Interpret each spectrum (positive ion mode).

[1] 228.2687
strong (>30%): 228.2683 [precursor]
medium (5-30%): 116.1435 [C7H18N+]
weak (<5%): 117.1469
Assignment: Best ion formula, uncertain: C15H34N+. A better scan would help confirm this. Confidence 0.86. RT = 10.8 min

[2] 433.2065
strong (>30%): 155.0701 433.2062 [precursor]
medium (5-30%): 83.0496 [C5H7O+] 111.0442 [C6H7O2+] 129.0546 [C6H9O3+] 156.0735 173.0807 217.1067 389.1799
weak (<5%): 127.0753 [C7H11O2+]
Assignment: C20H33O10+; most likely C20H32O10 as [M+H]+. No structure assigned. A better scan would help confirm this. Confidence 0.76. RT = 10.8 min.
Candidates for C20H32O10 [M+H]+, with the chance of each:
1,4,7,14,17,20-hexaoxacyclohexacosane-8,13,21,26-tetrone, O=C1CCCCC(=O)OCCOCCOC(=O)CCCCC(=O)OCCOCCO1: 0.37
other: 0.63

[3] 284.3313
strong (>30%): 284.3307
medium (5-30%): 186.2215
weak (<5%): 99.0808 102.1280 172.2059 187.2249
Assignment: By mass alone: 102.1280 C6H16N+. RT = 10.8 min

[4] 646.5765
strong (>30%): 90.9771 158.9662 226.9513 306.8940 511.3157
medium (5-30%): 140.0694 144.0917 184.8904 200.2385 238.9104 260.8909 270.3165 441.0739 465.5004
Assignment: Reads as inorganic or metal-containing ion. Confidence 0.80. RT = 10.8 min

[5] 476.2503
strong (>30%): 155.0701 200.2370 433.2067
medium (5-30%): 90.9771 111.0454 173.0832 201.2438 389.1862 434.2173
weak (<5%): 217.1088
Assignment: Best ion formula, uncertain: C22H38NO10+. Another ion of the same compound would help confirm this. RT = 10.8 min

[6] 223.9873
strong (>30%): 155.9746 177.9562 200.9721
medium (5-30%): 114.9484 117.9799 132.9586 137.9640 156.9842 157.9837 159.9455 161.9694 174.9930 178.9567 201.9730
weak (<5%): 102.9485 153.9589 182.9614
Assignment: Reads as inorganic or metal-containing ion. Confidence 0.80. RT = 10.8 min

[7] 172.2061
strong (>30%): 172.2058 [precursor]
medium (5-30%): 88.1126 [C5H14N+] 100.1124 [C6H14N+] 111.0443 128.1434 [C8H18N+] 129.0547 155.0701
weak (<5%): 83.0497 83.0861 [C6H11+] 92.0374 101.0601 114.0914 116.1435 [C7H18N+] 130.1591 [C8H20N+] 133.0636
Assignment: C11H26N+; most likely C11H25N as [M+H]+. No structure assigned. Confidence 0.82. RT = 10.9 min

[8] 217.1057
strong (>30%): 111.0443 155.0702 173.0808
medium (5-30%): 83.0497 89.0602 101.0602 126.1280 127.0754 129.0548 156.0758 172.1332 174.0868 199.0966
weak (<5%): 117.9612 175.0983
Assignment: By mass alone: 101.0602 C5H9O2+, 89.0602 C4H9O2+, 83.0497 C5H7O+. RT = 10.9 min

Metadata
Source: Homo sapiens
Mass spectrometer: Q Exactive
Study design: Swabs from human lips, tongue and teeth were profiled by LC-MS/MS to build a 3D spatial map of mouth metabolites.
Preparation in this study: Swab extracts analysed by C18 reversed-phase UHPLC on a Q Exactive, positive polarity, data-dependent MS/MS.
Method: C18 RP-UHPLC, Q Exactive, positive mode
Material: mouth swab
Study: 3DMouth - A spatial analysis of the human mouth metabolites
